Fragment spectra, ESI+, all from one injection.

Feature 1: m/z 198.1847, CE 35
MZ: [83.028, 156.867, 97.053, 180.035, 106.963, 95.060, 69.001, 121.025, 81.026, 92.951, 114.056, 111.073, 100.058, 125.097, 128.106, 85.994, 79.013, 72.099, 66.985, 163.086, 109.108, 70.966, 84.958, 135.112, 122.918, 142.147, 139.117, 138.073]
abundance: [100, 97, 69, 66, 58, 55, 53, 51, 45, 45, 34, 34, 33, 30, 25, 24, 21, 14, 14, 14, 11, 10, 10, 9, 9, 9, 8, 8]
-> Tentative composition C12H24NO+. This scan alone may not settle the call. Some main peaks are unassigned, so the spectrum may be mixed. It comes off at 7.6 min.

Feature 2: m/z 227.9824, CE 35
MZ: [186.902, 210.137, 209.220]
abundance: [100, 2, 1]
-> Reads as inorganic or metal-containing ion. This scan alone may not settle the call. It comes off at 7.5 min.

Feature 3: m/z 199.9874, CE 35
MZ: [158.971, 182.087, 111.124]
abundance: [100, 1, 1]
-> Reads as inorganic or metal-containing ion. This scan alone may not settle the call. It comes off at 7.6 min.

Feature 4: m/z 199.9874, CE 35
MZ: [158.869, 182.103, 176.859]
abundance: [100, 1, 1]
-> Reads as inorganic or metal-containing ion. This scan alone may not settle the call. It comes off at 7.6 min.

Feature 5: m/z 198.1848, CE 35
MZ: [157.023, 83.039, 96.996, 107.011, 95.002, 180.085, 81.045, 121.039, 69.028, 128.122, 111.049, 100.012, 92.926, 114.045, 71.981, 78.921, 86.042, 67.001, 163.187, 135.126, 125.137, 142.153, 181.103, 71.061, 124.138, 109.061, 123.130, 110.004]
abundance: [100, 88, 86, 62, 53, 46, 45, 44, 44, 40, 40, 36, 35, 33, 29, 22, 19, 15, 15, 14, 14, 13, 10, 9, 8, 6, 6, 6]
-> Tentative composition C12H24NO+. Some main peaks are unassigned, so the spectrum may be mixed. It comes off at 7.7 min.

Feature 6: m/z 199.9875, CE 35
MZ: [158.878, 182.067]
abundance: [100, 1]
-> Reads as inorganic or metal-containing ion. This scan alone may not settle the call. It comes off at 7.5 min.

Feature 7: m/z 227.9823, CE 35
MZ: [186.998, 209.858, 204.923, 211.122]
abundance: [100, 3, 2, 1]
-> Reads as inorganic or metal-containing ion. This scan alone may not settle the call. It comes off at 7.6 min.

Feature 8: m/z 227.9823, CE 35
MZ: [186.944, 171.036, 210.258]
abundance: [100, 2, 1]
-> Reads as inorganic or metal-containing ion. This scan alone may not settle the call. The spectrum may be mixed. It comes off at 7.5 min.

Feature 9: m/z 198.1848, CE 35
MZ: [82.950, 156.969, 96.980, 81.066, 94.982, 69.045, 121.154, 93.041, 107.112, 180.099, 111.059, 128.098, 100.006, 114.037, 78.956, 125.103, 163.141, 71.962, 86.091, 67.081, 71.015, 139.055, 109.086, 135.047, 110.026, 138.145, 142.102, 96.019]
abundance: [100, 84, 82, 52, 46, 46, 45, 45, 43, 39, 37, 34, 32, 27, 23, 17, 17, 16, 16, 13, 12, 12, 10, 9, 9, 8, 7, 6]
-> Tentative composition C12H24NO+. This scan alone may not settle the call. Some main peaks are unassigned, so the spectrum may be mixed. The spectrum may be mixed. It comes off at 7.4 min.

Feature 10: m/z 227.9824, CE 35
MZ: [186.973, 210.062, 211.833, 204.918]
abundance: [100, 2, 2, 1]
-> Reads as inorganic or metal-containing ion. This scan alone may not settle the call. It comes off at 7.4 min.

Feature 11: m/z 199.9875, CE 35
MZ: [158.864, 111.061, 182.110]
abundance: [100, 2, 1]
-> Reads as inorganic or metal-containing ion. This scan alone may not settle the call. The spectrum may be mixed. It comes off at 7.5 min.

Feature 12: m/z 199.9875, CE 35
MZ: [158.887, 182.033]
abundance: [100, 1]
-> Reads as inorganic or metal-containing ion. This scan alone may not settle the call. It comes off at 7.6 min.

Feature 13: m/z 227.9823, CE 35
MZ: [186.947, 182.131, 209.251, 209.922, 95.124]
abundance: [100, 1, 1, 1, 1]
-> Reads as inorganic or metal-containing ion. It comes off at 7.5 min.

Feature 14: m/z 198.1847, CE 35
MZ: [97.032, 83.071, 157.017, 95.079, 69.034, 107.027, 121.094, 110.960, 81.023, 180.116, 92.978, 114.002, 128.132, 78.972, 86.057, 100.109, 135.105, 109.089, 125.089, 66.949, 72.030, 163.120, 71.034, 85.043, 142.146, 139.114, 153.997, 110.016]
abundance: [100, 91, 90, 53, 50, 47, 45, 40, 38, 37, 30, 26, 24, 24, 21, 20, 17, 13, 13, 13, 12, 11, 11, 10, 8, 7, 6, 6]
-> Tentative composition C12H24NO+. This scan alone may not settle the call. Some main peaks are unassigned, so the spectrum may be mixed. It comes off at 7.5 min.

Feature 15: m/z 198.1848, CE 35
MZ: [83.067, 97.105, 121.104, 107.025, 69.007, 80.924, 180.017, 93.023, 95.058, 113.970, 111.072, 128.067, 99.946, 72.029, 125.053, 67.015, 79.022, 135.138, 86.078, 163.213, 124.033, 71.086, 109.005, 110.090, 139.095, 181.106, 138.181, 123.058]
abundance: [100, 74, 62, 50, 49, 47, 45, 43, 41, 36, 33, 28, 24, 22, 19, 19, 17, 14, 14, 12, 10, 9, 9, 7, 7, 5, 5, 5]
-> Tentative composition C12H24NO+. This scan alone may not settle the call. Some main peaks are unassigned, so the spectrum may be mixed. It comes off at 7.5 min.

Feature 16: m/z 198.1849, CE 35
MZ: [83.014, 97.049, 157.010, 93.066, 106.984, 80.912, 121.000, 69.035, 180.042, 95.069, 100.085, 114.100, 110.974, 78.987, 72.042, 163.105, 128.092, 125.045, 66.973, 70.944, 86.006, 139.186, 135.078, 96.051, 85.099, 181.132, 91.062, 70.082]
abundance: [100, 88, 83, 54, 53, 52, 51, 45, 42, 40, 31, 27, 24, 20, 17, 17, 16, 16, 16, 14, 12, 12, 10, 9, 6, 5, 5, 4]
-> Tentative composition C12H24NO+. Some main peaks are unassigned, so the spectrum may be mixed. The spectrum may be mixed. It comes off at 7.6 min.

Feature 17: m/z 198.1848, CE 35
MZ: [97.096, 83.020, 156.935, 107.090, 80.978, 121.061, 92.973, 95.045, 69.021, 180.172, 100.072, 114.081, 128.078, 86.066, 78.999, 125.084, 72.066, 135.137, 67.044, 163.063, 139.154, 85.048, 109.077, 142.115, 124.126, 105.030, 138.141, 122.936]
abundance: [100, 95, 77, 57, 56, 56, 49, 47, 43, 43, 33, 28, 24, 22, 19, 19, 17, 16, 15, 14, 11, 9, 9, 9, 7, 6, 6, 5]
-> Tentative composition C12H24NO+. This scan alone may not settle the call. Some main peaks are unassigned, so the spectrum may be mixed. The spectrum may be mixed. It comes off at 7.5 min.

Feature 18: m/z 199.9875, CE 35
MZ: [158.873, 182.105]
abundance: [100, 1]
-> Reads as inorganic or metal-containing ion. This scan alone may not settle the call. It comes off at 7.4 min.

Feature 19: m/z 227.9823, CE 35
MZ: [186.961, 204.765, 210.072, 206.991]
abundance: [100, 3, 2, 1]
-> Reads as inorganic or metal-containing ion. It comes off at 7.6 min.

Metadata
Listed for the study as a whole: Petroselinum crispum, blank sample
Acquired on: LTQ-FT (Thermo Fisher Scientific)
Sample metadata: tissue: root; organism: Petroselinum crispum; treatment: cultivation shelf grown, 15N labeled; cultivar: Paramount
Project: LC-MS analysis of parsley
